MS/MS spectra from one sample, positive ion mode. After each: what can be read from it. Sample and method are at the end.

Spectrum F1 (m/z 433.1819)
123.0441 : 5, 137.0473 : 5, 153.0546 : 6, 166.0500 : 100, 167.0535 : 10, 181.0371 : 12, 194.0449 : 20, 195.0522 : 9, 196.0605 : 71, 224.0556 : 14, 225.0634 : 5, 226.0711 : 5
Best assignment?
Likely formula C18H25NO10 ([M+NH4]+, ion C18H29N2O10+). Confidence 0.81. RT 2.4 min.
Peak formulas, by exact mass: 226.0711 C10H12NO5+ | 224.0556 C10H10NO5+ | 196.0605 C9H10NO4+ | 194.0449 C9H8NO4+ | 181.0371 C8H7NO4+• | 166.0500 C8H8NO3+ | 153.0546 C8H9O3+ | 123.0441 C7H7O2+

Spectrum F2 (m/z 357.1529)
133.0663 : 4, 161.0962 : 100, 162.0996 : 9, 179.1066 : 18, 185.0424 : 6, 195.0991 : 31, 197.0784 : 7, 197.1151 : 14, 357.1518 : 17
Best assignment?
Likely formula C15H26O8 ([M+Na]+, ion C15H26NaO8+). This scan alone may not settle the call. Confidence 0.90. RT 2.3 min.
Peak formulas, by exact mass: 357.1518 C15H26NaO8+ (precursor) | 197.1151 C9H18NaO3+ | 197.0784 C8H14NaO4+ | 195.0991 C9H16NaO3+ | 185.0424 C6H10NaO5+ | 179.1066 C11H15O2+ | 161.0962 C11H13O+

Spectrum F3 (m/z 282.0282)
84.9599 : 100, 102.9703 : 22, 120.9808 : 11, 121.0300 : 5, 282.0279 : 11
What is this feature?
Likely inorganic or metal-containing ion. Confidence 0.80. RT 2.4 min.

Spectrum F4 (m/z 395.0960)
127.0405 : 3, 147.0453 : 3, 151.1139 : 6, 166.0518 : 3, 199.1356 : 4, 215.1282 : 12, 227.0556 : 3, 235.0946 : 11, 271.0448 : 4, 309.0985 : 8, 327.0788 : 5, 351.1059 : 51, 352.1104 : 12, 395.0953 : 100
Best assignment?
Likely formula C16H20O10 ([M+Na]+, ion C16H20NaO10+). Confidence 0.89. RT 2.3 min.
Peak formulas, by exact mass: 395.0953 C16H20NaO10+ (precursor) | 351.1059 C15H20NaO8+ | 271.0448 C11H11O8+ | 235.0946 C11H16NaO4+ | 227.0556 C10H11O6+
Chance of each structure for C16H20O10 [M+Na]+: COc1ccc(OC2OC(COC(=O)CC(=O)O)C(O)C(O)C2O)cc1 (in silico): 0.16 | none of these: 0.84

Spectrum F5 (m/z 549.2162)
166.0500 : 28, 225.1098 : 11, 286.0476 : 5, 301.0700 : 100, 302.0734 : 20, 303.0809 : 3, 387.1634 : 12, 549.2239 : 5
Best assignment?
Neutral losses: C6H10O5 to 387.1634, C12H20O10 to 225.1098. RT 2.3 min.

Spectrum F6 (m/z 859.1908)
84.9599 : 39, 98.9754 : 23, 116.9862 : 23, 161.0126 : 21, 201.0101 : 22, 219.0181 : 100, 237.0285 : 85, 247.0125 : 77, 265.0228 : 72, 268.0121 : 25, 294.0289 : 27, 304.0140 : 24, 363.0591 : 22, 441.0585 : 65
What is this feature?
Best ion formula, uncertain: C34H39N2O24+. Another ion of the same compound would help confirm this. RT 2.4 min.

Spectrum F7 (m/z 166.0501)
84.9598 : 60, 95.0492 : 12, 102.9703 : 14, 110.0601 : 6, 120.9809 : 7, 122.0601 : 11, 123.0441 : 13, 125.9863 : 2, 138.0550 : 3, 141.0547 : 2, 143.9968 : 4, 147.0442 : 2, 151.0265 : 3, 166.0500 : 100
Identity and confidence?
The ion is C8H8NO3+. Possibly formed in the source. RT 2.3 min.

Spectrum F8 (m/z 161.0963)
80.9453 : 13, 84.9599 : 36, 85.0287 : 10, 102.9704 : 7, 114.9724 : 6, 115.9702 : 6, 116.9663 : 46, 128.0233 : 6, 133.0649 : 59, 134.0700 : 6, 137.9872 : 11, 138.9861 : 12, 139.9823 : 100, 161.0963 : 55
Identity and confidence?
Best ion formula, uncertain: C11H13O+. This scan alone may not settle the call. Much of the strong signal is not assigned to this ion. RT 2.4 min.

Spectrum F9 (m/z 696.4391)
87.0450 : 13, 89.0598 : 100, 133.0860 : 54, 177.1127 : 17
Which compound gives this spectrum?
[M+NH4]+ of C30H62O16, probably HO-PEG15-OH, OCCOCCOCCOCCOCCOCCOCCOCCOCCOCCOCCOCCOCCOCCOCCO. Likely class: Organooxygen compounds. Confidence 0.89. RT 2.6 min.
Peak formulas, by exact mass: 177.1127 C8H17O4+ (piece *CCOCCOCCOCCO) | 133.0860 C6H13O3+ (piece *CCOCCOCCO) | 89.0598 C4H9O2+ (piece *CCOCCO) | 87.0450 C4H7O2+
Chance of each structure for C30H62O16 [M+NH4]+: HO-PEG15-OH, OCCOCCOCCOCCOCCOCCOCCOCCOCCOCCOCCOCCOCCOCCOCCO: 0.89 | none of these: 0.11

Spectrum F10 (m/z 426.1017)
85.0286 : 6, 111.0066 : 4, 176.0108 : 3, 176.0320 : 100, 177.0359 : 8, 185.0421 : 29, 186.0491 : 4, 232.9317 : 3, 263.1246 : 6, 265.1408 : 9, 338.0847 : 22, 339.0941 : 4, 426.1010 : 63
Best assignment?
Likely formula C16H21NO11 ([M+Na]+, ion C16H21NNaO11+). Confidence 0.82. RT 2.5 min.
Peak formulas, by exact mass: 426.1010 C16H21NNaO11+ (precursor) | 338.0847 C13H17NNaO8+ | 263.1246 C13H20NaO4+ | 185.0421 C6H10NaO5+ | 176.0320 C7H7NNaO3+ | 85.0286 C4H5O2+

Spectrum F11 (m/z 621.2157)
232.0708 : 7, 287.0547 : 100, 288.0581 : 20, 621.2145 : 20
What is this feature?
Likely formula C28H38O14 ([M+Na]+, ion C28H38NaO14+). Confidence 1.00. RT 2.4 min.
Peak formulas, by exact mass: 621.2145 C28H38NaO14+ (precursor) | 287.0547 C15H11O6+
Chance of each structure for C28H38O14 [M+Na]+: COc1cc(C(O)C(COC2OC(CO)C(O)C(O)C2O)Oc2c(OC)cc(CC=CO)cc2OC)cc(OC)c1O: 0.10 | COc1cc(C(OC2OC(CO)C(O)C(O)C2O)C(CO)Oc2c(OC)cc(C=CCO)cc2OC)cc(OC)c1O: 0.09 | COc1cc(C=CCO)cc(OC)c1OC(CO)C(O)c1cc(OC)c(OC2OC(CO)C(O)C(O)C2O)c(OC)c1: 0.04 | none of these: 0.77

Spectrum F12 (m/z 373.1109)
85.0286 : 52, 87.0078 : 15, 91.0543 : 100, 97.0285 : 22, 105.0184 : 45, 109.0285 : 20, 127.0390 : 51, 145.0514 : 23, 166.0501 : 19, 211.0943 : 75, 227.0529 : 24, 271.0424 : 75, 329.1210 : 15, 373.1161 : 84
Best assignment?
Neutral losses: CO2 to 329.1210, C6H10O4 to 227.0529. By mass alone: 127.0390 C6H7O3+, 109.0285 C6H5O2+, 105.0184 C3H5O4+, 97.0285 C5H5O2+, 91.0543 C7H7+, 87.0078 C3H3O3+, 85.0286 C4H5O2+. RT 2.3 min.

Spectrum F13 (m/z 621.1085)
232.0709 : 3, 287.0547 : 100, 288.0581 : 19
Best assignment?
Likely formula C27H25O17 ([M]+, ion C27H25O17+). Likely class: Flavonoids. Confidence 0.82. RT 2.4 min.
Peak formulas, by exact mass: 287.0547 C15H11O6+
Chance of each structure for C27H25O17 [M]+: Cyanidin 3-(3'',6''-dimalonylglucoside), O=C(O)CC(=O)OCC1OC(Oc2cc3c(O)cc(O)cc3[o+]c2-c2ccc(O)c(O)c2)C(O)C(OC(=O)CC(=O)O)C1O: 0.09 | O=C(O)CC(=O)OC1OC(CO)C(Oc2cc3c(O)cc(O)cc3[o+]c2-c2ccc(O)c(O)c2)C(O)C1OC(=O)CC(=O)O: 0.07 | none of these: 0.84

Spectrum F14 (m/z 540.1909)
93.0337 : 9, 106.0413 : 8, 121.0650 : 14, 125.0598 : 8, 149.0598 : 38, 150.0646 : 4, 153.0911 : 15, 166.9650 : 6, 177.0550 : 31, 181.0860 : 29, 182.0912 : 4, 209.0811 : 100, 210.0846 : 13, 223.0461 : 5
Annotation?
By mass alone: 125.0598 C7H9O2+, 121.0650 C8H9O+, 93.0337 C6H5O+. RT 2.3 min.

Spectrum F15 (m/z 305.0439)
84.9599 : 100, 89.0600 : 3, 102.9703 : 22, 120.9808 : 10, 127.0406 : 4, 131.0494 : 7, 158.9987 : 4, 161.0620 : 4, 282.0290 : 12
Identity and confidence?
Likely inorganic or metal-containing ion. Confidence 0.80. RT 2.4 min.

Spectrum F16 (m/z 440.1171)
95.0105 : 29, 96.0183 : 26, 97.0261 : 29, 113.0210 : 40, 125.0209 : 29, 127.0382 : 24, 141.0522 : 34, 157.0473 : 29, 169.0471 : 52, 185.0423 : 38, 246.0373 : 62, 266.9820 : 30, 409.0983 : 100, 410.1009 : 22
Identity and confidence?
Likely formula C17H23NO11 ([M+Na]+, ion C17H23NNaO11+). Confidence 0.77. RT 2.4 min.
Peak formulas, by exact mass: 409.0983 C16H20NNaO10+• | 246.0373 C10H9NNaO5+ | 185.0423 C6H10NaO5+ | 169.0471 C6H10NaO4+ | 157.0473 C5H10NaO4+ | 141.0522 C5H10NaO3+ | 127.0382 C6H7O3+ | 125.0209 C4H6NaO3+ | 113.0210 C3H6NaO3+ | 97.0261 C3H6NaO2+ | 95.0105 C3H4NaO2+
Chance of each structure for C17H23NO11 [M+Na]+: HDM2BOA-glucoside, COc1ccc2c(c1OC)OC(OC1OC(CO)C(O)C(O)C1O)C(=O)N2OC: 0.44 | none of these: 0.56

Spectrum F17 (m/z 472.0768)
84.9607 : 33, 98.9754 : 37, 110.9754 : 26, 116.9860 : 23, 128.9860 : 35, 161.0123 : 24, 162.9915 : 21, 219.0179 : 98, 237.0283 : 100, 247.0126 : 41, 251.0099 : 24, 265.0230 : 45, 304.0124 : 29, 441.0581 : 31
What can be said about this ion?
Likely metal adduct ion. Confidence 0.78. RT 2.4 min.

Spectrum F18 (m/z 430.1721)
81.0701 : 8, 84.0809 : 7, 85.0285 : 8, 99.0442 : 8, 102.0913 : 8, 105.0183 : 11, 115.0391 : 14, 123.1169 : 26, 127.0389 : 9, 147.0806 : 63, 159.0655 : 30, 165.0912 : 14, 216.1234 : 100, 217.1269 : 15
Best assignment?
Best ion formula, uncertain: C19H28NO10+. Confidence 0.90. RT 2.6 min.
Peak formulas, by exact mass: 216.1234 C10H18NO4+ | 165.0912 C10H13O2+ | 159.0655 C7H11O4+ | 147.0806 C10H11O+ | 127.0389 C6H7O3+ | 123.1169 C9H15+ | 115.0391 C5H7O3+ | 105.0183 C3H5O4+ | 99.0442 C5H7O2+ | 85.0285 C4H5O2+ | 81.0701 C6H9+

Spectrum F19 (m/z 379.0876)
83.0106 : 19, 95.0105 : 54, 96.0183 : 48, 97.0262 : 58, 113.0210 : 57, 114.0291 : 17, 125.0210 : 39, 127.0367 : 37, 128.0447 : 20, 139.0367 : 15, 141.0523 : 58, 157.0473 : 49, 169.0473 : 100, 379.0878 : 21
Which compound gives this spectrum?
Not annotated. RT 2.4 min.

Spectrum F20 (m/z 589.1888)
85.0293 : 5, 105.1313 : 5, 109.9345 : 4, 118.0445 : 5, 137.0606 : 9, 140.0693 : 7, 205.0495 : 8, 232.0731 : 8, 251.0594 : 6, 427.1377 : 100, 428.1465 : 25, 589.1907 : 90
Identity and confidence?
Best ion formula, uncertain: C27H34NaO13+. Confidence 0.79. RT 2.5 min.
Peak formulas, by exact mass: 589.1907 C27H34NaO13+ (precursor) | 428.1465 C23H24O8+• | 427.1377 C21H24NaO8+ | 205.0495 C11H9O4+ | 137.0606 C8H9O2+ | 85.0293 C4H5O2+
Chance of each structure for C27H34O13 [M+Na]+: COc1cc(CC2C(=O)OCC2C(O)c2cc(OC)c(OC3OC(CO)C(O)C(O)C3O)c(OC)c2)ccc1O: 0.27 | none of these: 0.73

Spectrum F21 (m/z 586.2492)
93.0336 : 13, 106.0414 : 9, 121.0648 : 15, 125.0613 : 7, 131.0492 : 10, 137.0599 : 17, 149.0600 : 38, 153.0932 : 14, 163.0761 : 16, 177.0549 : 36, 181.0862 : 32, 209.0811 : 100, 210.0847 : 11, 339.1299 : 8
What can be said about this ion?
Tentatively Citrusin B, COc1cc(C(O)C(CO)Oc2c(OC)cc(C=CCO)cc2OC)ccc1OC1OC(CO)C(O)C(O)C1O or a related isomer (C27H36O13, [M+NH4]+). Confidence 0.52. RT 2.4 min.
Peak formulas, by exact mass: 339.1299 C13H23O10+ | 209.0811 C11H13O4+ | 181.0862 C10H13O3+ | 177.0549 C10H9O3+ | 163.0761 C10H11O2+ | 149.0600 C9H9O2+ | 137.0599 C8H9O2+ | 131.0492 C9H7O+ | 121.0648 C8H9O+ | 93.0336 C6H5O+
Chance of each structure for C27H36O13 [M+NH4]+: Citrusin B, COc1cc(C(O)C(CO)Oc2c(OC)cc(C=CCO)cc2OC)ccc1OC1OC(CO)C(O)C(O)C1O: 0.30 | Guaiacylglycerol beta-sinapyl ether 7-O-glucoside, COc1cc(C(OC2OC(CO)C(O)C(O)C2O)C(CO)Oc2c(OC)cc(C=CCO)cc2OC)ccc1O: 0.11 | COc1cc(C(O)C(CO)Oc2c(OC)cc(C=CCOC3OC(CO)C(O)C(O)C3O)cc2OC)ccc1O: 0.03 | none of these: 0.56

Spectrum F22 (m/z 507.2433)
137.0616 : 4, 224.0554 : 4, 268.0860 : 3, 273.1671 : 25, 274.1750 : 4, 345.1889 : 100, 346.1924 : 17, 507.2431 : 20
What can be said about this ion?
Likely formula C21H40O12 ([M+Na]+, ion C21H40NaO12+). Confidence 0.89. RT 2.5 min.
Peak formulas, by exact mass: 507.2431 C21H40NaO12+ (precursor) | 345.1889 C15H30NaO7+ | 273.1671 C12H26NaO5+

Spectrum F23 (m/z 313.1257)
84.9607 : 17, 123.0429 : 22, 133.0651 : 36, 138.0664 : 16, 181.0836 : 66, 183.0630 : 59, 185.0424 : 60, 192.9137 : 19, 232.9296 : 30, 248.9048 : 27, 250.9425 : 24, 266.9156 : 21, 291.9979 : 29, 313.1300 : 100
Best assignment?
Neutral losses: C5H8O4 to 181.0836. By mass alone: 138.0664 C6H8N3O+. Formula candidates: C11H17N6O5+ (50% of fragment height). RT 2.5 min.

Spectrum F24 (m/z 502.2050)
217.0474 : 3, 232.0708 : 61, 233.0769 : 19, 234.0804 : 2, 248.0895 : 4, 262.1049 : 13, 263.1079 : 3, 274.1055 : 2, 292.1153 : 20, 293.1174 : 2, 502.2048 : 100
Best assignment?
Likely formula C24H33NO9 ([M+Na]+, ion C24H33NNaO9+). Confidence 0.79. RT 2.4 min.
Peak formulas, by exact mass: 502.2048 C24H33NNaO9+ (precursor) | 292.1153 C13H19NNaO5+ | 262.1049 C12H17NNaO4+ | 248.0895 C11H15NNaO4+ | 232.0708 C11H13NaO4+• | 217.0474 C10H10NaO4+
Chance of each structure for C24H33NO9 [M+Na]+: COc1cc(C(NCCO)C(CO)Oc2c(OC)cc(C=CCO)cc2OC)cc(OC)c1O (in silico): 0.20 | none of these: 0.80

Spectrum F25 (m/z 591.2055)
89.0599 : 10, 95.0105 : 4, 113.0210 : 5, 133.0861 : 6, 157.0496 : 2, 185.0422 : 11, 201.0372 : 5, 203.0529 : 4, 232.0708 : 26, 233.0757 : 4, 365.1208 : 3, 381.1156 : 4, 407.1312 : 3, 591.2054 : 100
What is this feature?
Likely formula C27H36O13 ([M+Na]+, ion C27H36NaO13+). Confidence 0.99. RT 2.4 min.
Peak formulas, by exact mass: 591.2054 C27H36NaO13+ (precursor) | 407.1312 C18H24NaO9+ | 381.1156 C16H22NaO9+ | 365.1208 C16H22NaO8+ | 232.0708 C11H13NaO4+• | 203.0529 C6H12NaO6+ | 201.0372 C6H10NaO6+ | 185.0422 C6H10NaO5+ | 157.0496 C7H9O4+ | 133.0861 C6H13O3+ | 113.0210 C3H6NaO3+ | 95.0105 C3H4NaO2+ | 89.0599 C4H9O2+
Chance of each structure for C27H36O13 [M+Na]+: Citrusin B, COc1cc(C(O)C(CO)Oc2c(OC)cc(C=CCO)cc2OC)ccc1OC1OC(CO)C(O)C(O)C1O: 0.06 | COc1cc(C(O)C(COC2OC(CO)C(O)C(O)C2O)Oc2c(OC)cc(C=CCO)cc2OC)ccc1O: 0.05 | Guaiacylglycerol beta-sinapyl ether 7-O-glucoside, COc1cc(C(OC2OC(CO)C(O)C(O)C2O)C(CO)Oc2c(OC)cc(C=CCO)cc2OC)ccc1O: 0.05 | none of these: 0.84

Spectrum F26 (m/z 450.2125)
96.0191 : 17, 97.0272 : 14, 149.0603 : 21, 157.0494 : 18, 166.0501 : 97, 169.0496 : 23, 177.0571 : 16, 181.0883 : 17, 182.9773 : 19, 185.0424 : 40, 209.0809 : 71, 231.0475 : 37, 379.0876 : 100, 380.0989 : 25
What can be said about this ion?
Best ion formula, uncertain: C23H32NO8+. Confidence 0.51. RT 2.3 min.
Peak formulas, by exact mass: 209.0809 C11H13O4+ | 181.0883 C13H11N+• | 177.0571 C13H7N+• | 169.0496 C8H9O4+ | 166.0501 C8H8NO3+ | 157.0494 C7H9O4+ | 149.0603 C9H9O2+

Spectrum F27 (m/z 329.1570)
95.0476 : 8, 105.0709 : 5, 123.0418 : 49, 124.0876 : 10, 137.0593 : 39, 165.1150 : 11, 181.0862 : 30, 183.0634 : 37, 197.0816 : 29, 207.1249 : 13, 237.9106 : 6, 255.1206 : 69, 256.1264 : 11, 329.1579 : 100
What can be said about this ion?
Likely formula C14H26O7 ([M+Na]+, ion C14H26NaO7+). Confidence 0.79. RT 2.5 min.
Peak formulas, by exact mass: 329.1579 C14H26NaO7+ (precursor) | 255.1206 C11H20NaO5+ | 183.0634 C7H12NaO4+ | 137.0593 C8H9O2+ | 123.0418 C5H8NaO2+ | 105.0709 C8H9+ | 95.0476 C4H8NaO+

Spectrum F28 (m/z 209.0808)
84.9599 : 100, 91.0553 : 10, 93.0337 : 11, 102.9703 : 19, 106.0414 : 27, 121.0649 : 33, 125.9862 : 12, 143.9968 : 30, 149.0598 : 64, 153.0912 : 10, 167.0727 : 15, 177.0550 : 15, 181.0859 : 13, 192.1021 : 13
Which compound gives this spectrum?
The ion is C11H13O4+. Much of the strong signal is not assigned to this ion. RT 2.4 min.

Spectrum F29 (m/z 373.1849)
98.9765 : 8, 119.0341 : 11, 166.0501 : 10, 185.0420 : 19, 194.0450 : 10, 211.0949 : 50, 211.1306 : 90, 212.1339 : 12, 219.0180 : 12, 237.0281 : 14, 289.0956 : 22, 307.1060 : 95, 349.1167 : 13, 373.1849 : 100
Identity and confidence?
Best ion formula, uncertain: C16H30NaO8+. This scan alone may not settle the call. RT 2.5 min.

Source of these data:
Sample origin: Zea mays with Bacillus subtilis
Instrument: Q-Exactive
Preparation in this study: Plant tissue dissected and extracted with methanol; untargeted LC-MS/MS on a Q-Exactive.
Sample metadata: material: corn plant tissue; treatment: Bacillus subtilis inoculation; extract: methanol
Dataset: Corn-Bacillus Interaction V
